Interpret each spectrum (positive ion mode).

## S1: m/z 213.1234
tall, above 25% of base peak | 70.065 [C4H8N+]; 116.071 [C5H10NO2+ loss of C5H7NO]; 213.123 [C10H17N2O3+ (precursor)]
short, below 5% | 177.066; 195.076; 195.112
What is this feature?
[M+H]+ of C10H16N2O3; probably Pro-Pro, O=C(O)C1CCCN1C(=O)C1CCCN1 or a near isomer. Estimated probability 0.74. RT 0.4 min.
Structure candidates for C10H16N2O3 [M+H]+, most likely first: Pro-Pro, O=C(O)C1CCCN1C(=O)C1CCCN1 0.74; none of these 0.26

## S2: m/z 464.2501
tall, above 25% of base peak | 70.065 [C4H8N+]; 98.060 [C5H8NO+]; 126.055 [C6H8NO2+]; 173.092 [C7H13N2O3+]; 195.113 [C10H15N2O2+]; 270.145 [C12H20N3O4+]; 367.198 [C17H27N4O5+ loss of C5H7NO]; 464.250 [C22H34N5O6+ (precursor)]
medium, 5-25% | 167.118 [C9H15N2O+]
short, below 5% | 85.029; 155.082; 198.985; 199.986; 213.125; 268.059; 284.008; 310.175; 344.030
Best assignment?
[M+H]+ of C22H33N5O6; probably O=C(O)CNC(=O)C1CCCN1C(=O)C1CCCN1C(=O)C1CCCN1C(=O)C1CCCN1 or a near isomer. Estimated probability 0.74. RT 0.4 min.
Structure candidates for C22H33N5O6 [M+H]+, most likely first: O=C(O)CNC(=O)C1CCCN1C(=O)C1CCCN1C(=O)C1CCCN1C(=O)C1CCCN1 0.74; none of these 0.26

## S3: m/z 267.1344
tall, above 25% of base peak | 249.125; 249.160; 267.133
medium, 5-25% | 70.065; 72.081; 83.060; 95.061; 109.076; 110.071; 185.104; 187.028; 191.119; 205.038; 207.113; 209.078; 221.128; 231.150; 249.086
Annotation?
Best ion formula, uncertain: C13H19N2O4+. This scan alone may not settle the call. RT 0.6 min.

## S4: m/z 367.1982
tall, above 25% of base peak | 70.065 [C4H8N+]; 127.087 [C6H11N2O+]; 155.082 [C7H11N2O2+]; 213.123 [C10H17N2O3+]
medium, 5-25% | 98.060 [C5H8NO+]; 116.071 [C5H10NO2+]; 126.055 [C6H8NO2+]; 173.092 [C7H13N2O3+]; 252.134 [C12H18N3O3+]; 270.146 [C12H20N3O4+ loss of C5H7NO]; 287.018; 367.196 [C17H27N4O5+ (precursor)]
short, below 5% | 108.068; 172.952; 195.113 [C10H15N2O2+]; 205.097; 207.054; 269.010
Best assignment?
[M+H]+ of C17H26N4O5; a weak lead is NCC(=O)N1CCCC1C(=O)N1CCCC1C(=O)N1CCCC1C(=O)O or something close to it. Likely class: Polypeptides. Estimated probability 0.65. RT 0.7 min.
Structure candidates for C17H26N4O5 [M+H]+, most likely first: NCC(=O)N1CCCC1C(=O)N1CCCC1C(=O)N1CCCC1C(=O)O 0.65; none of these 0.35

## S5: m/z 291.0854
tall, above 25% of base peak | 123.044 [C7H7O2+]; 139.039 [C7H7O3+]; 185.000
medium, 5-25% | 70.065; 84.081; 107.070; 147.044 [C9H7O2+]; 161.060 [C10H9O2+]; 165.055 [C9H9O3+]; 207.065 [C11H11O4+ loss of C4H4O2]; 273.093; 291.081
short, below 5% | 89.060; 116.070; 121.076; 227.108; 229.024; 273.122
Which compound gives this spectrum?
[M+H]+ of C15H14O6, probably epicatechin, Oc1cc(O)c2c(c1)OC(c1ccc(O)c(O)c1)C(O)C2. Likely class: Flavonoids. Estimated probability 0.79. RT 0.7 min.
Structure candidates for C15H14O6 [M+H]+, most likely first: epicatechin, Oc1cc(O)c2c(c1)OC(c1ccc(O)c(O)c1)C(O)C2 0.79; none of these 0.21

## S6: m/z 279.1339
tall, above 25% of base peak | 70.065 [C4H8N+]; 116.071 [C5H10NO2+]; 136.076 [C8H10NO+]; 279.134 [C14H19N2O4+ (precursor)]
medium, 5-25% | 81.070 [C6H9+]; 123.044 [C7H7O2+]; 149.024 [C8H5O3+]; 172.952; 261.160
short, below 5% | 64.045; 99.007 [C4H3O3+]; 115.033; 165.055 [C9H9O3+]; 166.085 [C9H12NO2+]
Identity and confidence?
[M+H]+ of C14H18N2O4; probably tyrosyl-proline, NC(Cc1ccc(O)cc1)C(=O)N1CCCC1C(=O)O or a near isomer. Likely class: Carboxylic acids and derivatives. Estimated probability 0.74. RT 0.8 min.
Structure candidates for C14H18N2O4 [M+H]+, most likely first: tyrosyl-proline, NC(Cc1ccc(O)cc1)C(=O)N1CCCC1C(=O)O 0.74; none of these 0.26

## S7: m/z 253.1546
tall, above 25% of base peak | 235.144 [C13H19N2O2+ loss of H2O]; 253.155 [C13H21N2O3+ (precursor)]
medium, 5-25% | 70.066 [C4H8N+]; 84.081 [C5H10N+]; 89.060; 103.039 [C4H7O3+]; 120.081 [C8H10N+]; 124.112 [C8H14N+]; 128.071 [C6H10NO2+]; 166.086 [C9H12NO2+ loss of C4H9NO]; 208.170; 217.134 [C13H17N2O+ loss of 2 H2O]
short, below 5% | 60.045 [C2H6NO+]; 87.044 [C4H7O2+]; 123.055 [C6H7N2O+]; 125.071 [C6H9N2O+]; 133.086; 172.952
Best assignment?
Best ion formula, uncertain: C13H21N2O3+. This spectrum alone may not be enough to confirm it. Estimated probability 0.66. RT 0.8 min.

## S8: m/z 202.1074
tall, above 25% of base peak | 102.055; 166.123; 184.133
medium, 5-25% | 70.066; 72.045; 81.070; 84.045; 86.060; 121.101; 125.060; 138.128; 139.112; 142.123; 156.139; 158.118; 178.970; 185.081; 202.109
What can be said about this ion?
Composition C9H16NO4+; not identified further. This scan alone may not settle the call. RT 0.9 min.

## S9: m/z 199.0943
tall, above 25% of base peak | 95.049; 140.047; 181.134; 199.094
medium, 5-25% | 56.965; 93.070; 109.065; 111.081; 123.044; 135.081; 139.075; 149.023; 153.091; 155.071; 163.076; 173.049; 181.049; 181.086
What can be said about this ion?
Best ion formula, uncertain: C8H16NaO4+. This ion alone may not settle the call. RT 0.9 min.

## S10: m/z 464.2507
tall, above 25% of base peak | 70.066 [C4H8N+]; 98.060 [C5H8NO+]; 126.055 [C6H8NO2+]; 173.092 [C7H13N2O3+]; 195.113 [C10H15N2O2+]; 270.145 [C12H20N3O4+]; 367.198 [C17H27N4O5+ loss of C5H7NO]
medium, 5-25% | 59.077; 99.912; 127.086 [C6H11N2O+]; 155.081 [C7H11N2O2+]; 167.118 [C9H15N2O+]; 197.070; 213.124 [C10H17N2O3+]; 310.176 [C15H24N3O4+]; 451.865; 464.252 [C22H34N5O6+ (precursor)]
Best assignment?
[M+H]+ of C22H33N5O6; probably O=C(O)CNC(=O)C1CCCN1C(=O)C1CCCN1C(=O)C1CCCN1C(=O)C1CCCN1 or a near isomer. Likely class: Polypeptides. Estimated probability 0.73. RT 0.9 min.
Structure candidates for C22H33N5O6 [M+H]+, most likely first: O=C(O)CNC(=O)C1CCCN1C(=O)C1CCCN1C(=O)C1CCCN1C(=O)C1CCCN1 0.73; none of these 0.27

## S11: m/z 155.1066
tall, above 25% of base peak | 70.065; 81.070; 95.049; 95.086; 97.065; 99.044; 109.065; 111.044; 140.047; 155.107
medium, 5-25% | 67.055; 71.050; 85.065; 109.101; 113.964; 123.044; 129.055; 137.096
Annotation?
Neutral losses: H2O to 137.096, C2H6O to 109.065, C4H8 to 99.044, C2H4O2 to 95.086. Low-mass fragments fit 137.096 C9H13O+, 111.044 C6H7O2+, 109.101 C8H13+, 109.065 C7H9O+, 99.044 C5H7O2+, 97.065 C6H9O+, 95.086 C7H11+, 95.049 C6H7O+, 85.065 C5H9O+, 81.070 C6H9+, 71.050 C4H7O+, 67.055 C5H7+. RT 1.1 min.

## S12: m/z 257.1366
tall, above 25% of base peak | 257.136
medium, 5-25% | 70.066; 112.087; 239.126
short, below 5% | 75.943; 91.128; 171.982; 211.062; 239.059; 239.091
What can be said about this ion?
Neutral losses: H2O to 239.126. Low-mass fragments fit 112.087 C5H10N3+, 70.066 C4H8N+. Commonly read as 70.066 (proline immonium), though other structures fit. Ranked ion formulas (unconfirmed): C9H17N6O3+ (score 0.21, explains 49%). RT 1.1 min.

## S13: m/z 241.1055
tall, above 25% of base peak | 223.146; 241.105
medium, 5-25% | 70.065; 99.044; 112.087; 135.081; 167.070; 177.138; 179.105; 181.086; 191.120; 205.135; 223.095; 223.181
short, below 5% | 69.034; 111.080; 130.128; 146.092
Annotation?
Neutral losses: H2O to 223.095, C2H4O2 to 181.086. Low-mass fragments fit 146.092 C5H12N3O2+, 135.081 C9H11O+, 112.087 C5H10N3+, 99.044 C5H7O2+, 70.065 C4H8N+, 69.034 C4H5O+. Commonly read as 70.065 (proline immonium), though other structures fit. RT 1.2 min.

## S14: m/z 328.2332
tall, above 25% of base peak | 89.060 [C4H9O2+]; 133.086 [C6H13O3+]; 283.175 [C12H27O7+ loss of C2H7N]
medium, 5-25% | 177.112 [C8H17O4+]; 195.123 [C8H19O5+]
short, below 5% | 70.065; 87.044; 107.070 [C4H11O3+]; 151.097; 239.149; 328.234 [C14H34NO7+ (precursor)]
Which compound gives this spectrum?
[M+NH4]+ of C14H30O7; best candidate, uncertain: CCOCCOCCOCCOCCOCCOCCO. Likely class: Organooxygen compounds. Estimated probability 0.63. RT 1.2 min.
Structure candidates for C14H30O7 [M+NH4]+, most likely first: CCOCCOCCOCCOCCOCCOCCO 0.63; none of these 0.37

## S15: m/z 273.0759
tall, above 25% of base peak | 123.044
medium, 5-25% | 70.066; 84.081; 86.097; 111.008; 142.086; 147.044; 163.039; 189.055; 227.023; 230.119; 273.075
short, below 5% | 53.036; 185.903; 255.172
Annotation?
Low-mass fragments fit 123.044 C7H7O2+, 111.008 C5H3O3+, 86.097 C5H12N+, 84.081 C5H10N+, 70.066 C4H8N+. RT 1.3 min.

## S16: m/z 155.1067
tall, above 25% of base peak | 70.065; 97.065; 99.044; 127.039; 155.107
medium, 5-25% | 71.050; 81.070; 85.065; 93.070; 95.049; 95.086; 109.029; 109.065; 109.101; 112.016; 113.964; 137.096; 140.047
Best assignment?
Neutral losses: CH2O2 to 109.101, C2H6O to 109.065, C4H8 to 99.044, C2H4O2 to 95.086. Low-mass fragments fit 137.096 C9H13O+, 109.101 C8H13+, 109.065 C7H9O+, 99.044 C5H7O2+, 97.065 C6H9O+, 95.086 C7H11+, 95.049 C6H7O+, 93.070 C7H9+, 85.065 C5H9O+, 81.070 C6H9+, 71.050 C4H7O+. RT 1.3 min.

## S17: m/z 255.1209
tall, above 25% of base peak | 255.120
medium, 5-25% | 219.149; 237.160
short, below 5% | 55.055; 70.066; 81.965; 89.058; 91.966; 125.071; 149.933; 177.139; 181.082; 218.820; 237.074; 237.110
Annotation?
Neutral losses: H2O to 237.110. Low-mass fragments fit 125.071 C6H9N2O+, 70.066 C4H8N+. Commonly read as 70.066 (proline immonium), though other structures fit. RT 1.5 min.

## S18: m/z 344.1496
tall, above 25% of base peak | 211.076 [C14H11O2+]; 285.112 [C17H17O4+ loss of C2H5NO]; 344.149 [C19H22NO5+ (precursor)]
medium, 5-25% | 87.044 [C4H7O2+]; 172.060 [C7H10NO4+]; 175.096 [C8H15O4+]; 182.053; 225.091 [C15H13O2+]; 263.107 [C18H15O2+ loss of CH7NO3]; 270.113 [C16H16NO3+ loss of C3H6O2]; 273.092 [C19H13O2+ loss of H9NO3]; 291.102 [C19H15O3+ loss of 2 H2O + NH3]
short, below 5% | 70.029; 70.066 [C4H8N+]; 181.050 [C9H9O4+]; 249.090; 281.119; 314.997
Which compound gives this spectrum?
Best ion formula, uncertain: C19H22NO5+. Estimated probability 0.84. RT 1.5 min.

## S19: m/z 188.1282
tall, above 25% of base peak | 74.024 [C2H4NO2+]; 99.081 [C6H11O+ loss of C3H7NO2]; 115.112 [C7H15O+ loss of C2H3NO2]; 142.123 [C8H16NO+ loss of CH2O2]
medium, 5-25% | 55.055 [C4H7+]; 71.086 [C5H11+]; 97.101 [C7H13+ loss of C2H5NO3]; 129.091 [C7H13O2+ loss of C2H5NO]; 156.037
short, below 5% | 69.070; 128.042; 142.058; 146.060; 171.102; 188.129 [C9H18NO3+ (precursor)]
Identity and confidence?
[M+H]+ of C9H17NO3; best candidate, uncertain: 2-amino-4-oxononanoic acid, CCCCCC(=O)CC(N)C(=O)O. Estimated probability 0.69. RT 1.6 min.
Structure candidates for C9H17NO3 [M+H]+, most likely first: 2-amino-4-oxononanoic acid, CCCCCC(=O)CC(N)C(=O)O 0.69; none of these 0.31

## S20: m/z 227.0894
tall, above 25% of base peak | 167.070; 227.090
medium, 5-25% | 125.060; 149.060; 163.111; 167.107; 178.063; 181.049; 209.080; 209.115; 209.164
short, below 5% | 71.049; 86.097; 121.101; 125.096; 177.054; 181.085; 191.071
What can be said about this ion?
Neutral losses: H2O to 209.080, CH2O2 to 181.085. Low-mass fragments fit 125.096 C8H13O+, 125.060 C7H9O2+, 121.101 C9H13+, 71.049 C4H7O+. RT 1.9 min.

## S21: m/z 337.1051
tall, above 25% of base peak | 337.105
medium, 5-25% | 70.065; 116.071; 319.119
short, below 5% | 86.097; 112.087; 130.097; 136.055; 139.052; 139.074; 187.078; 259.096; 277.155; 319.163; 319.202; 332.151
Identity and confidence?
Low-mass fragments fit 130.097 C5H12N3O+, 116.071 C5H10NO2+, 112.087 C5H10N3+, 86.097 C5H12N+, 70.065 C4H8N+. Commonly read as 70.065 (proline immonium), though other structures fit. RT 2.2 min.

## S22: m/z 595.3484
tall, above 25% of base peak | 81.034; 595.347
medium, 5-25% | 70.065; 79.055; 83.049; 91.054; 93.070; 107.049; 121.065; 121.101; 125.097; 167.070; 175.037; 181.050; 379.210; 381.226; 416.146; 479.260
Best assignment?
Low-mass fragments fit 121.101 C9H13+, 121.065 C8H9O+, 107.049 C7H7O+, 93.070 C7H9+, 91.054 C7H7+, 83.049 C5H7O+, 81.034 C5H5O+, 79.055 C6H7+, 70.065 C4H8N+. Commonly read as 91.054 (benzyl or tropylium), 70.065 (proline immonium), though other structures fit. RT 3.3 min.

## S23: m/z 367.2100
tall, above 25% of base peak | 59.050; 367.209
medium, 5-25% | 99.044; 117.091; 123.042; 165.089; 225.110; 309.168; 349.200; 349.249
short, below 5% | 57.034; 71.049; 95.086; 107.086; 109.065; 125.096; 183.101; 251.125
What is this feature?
Neutral losses: H2O to 349.200. Low-mass fragments fit 117.091 C6H13O2+, 109.065 C7H9O+, 107.086 C8H11+, 99.044 C5H7O2+, 95.086 C7H11+, 71.049 C4H7O+, 59.050 C3H7O+, 57.034 C3H5O+. RT 3.4 min.

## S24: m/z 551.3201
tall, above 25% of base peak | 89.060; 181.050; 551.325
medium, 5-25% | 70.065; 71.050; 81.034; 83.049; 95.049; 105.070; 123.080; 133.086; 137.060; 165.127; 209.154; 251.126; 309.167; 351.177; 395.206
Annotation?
Low-mass fragments fit 133.086 C6H13O3+, 123.080 C8H11O+, 105.070 C8H9+, 95.049 C6H7O+, 89.060 C4H9O2+, 83.049 C5H7O+, 81.034 C5H5O+, 71.050 C4H7O+, 70.065 C4H8N+. Commonly read as 133.086 (polyethylene glycol unit), 89.060 (polyethylene glycol unit), 70.065 (proline immonium), though other structures fit. RT 3.5 min.

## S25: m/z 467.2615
tall, above 25% of base peak | 251.126 [C12H20NaO4+]; 467.261 [C23H40NaO8+ (precursor)]
medium, 5-25% | 93.070 [C7H9+]; 95.086 [C7H11+]; 123.042 [C5H8NaO2+]; 123.081 [C8H11O+]; 125.096 [C8H13O+]; 165.090 [C10H13O2+]; 207.099 [C10H16NaO3+]; 233.115 [C12H18NaO3+]; 251.088 [C11H16NaO5+]; 265.142 [C13H22NaO4+]; 307.152 [C15H24NaO5+]; 309.168 [C15H26NaO5+]; 325.163 [C15H26NaO6+]; 351.177 [C17H28NaO6+]; 409.220 [C20H34NaO7+ loss of C3H6O]; 449.252 [C23H38NaO7+ loss of H2O]
Which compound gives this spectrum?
Ion C23H40NaO8+, likely [M+Na]+ of C23H40O8; structure open. This scan alone may not settle the call. Estimated probability 0.73. RT 3.6 min.

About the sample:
Organism or sample type: Homo sapiens
MS platform: Q Exactive
Run details: time: day 4; material: saliva swab; treatment: bacteriophage therapy with antibiotics; method: C18 reverse phase, positive ESI, Q Exactive; extract: methanol-water (4:1); clinical group: Staphylococcus aureus device infection
Study: Bacteriophage
Repository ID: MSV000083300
